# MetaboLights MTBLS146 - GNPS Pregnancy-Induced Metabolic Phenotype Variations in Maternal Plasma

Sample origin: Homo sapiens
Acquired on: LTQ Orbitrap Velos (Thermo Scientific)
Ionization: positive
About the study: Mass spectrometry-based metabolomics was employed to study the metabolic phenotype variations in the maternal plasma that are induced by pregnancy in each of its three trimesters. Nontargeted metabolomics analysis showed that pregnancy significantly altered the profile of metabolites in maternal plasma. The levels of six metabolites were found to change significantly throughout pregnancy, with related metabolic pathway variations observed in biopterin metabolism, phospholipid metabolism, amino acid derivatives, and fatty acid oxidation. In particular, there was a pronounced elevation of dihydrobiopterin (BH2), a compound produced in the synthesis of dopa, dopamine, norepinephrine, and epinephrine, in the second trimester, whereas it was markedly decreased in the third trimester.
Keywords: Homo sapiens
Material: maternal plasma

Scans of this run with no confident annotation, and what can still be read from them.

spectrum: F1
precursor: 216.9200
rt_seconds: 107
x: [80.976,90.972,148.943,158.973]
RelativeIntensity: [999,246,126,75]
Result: Reads as inorganic or metal-containing ion.

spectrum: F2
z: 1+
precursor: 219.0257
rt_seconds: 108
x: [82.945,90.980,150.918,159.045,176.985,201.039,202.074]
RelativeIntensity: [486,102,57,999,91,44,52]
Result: Reads as inorganic or metal-containing ion. This scan alone may not settle the call.

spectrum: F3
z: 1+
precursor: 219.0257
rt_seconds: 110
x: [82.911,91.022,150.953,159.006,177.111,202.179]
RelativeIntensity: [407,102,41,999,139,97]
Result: Reads as inorganic or metal-containing ion. This scan alone may not settle the call.
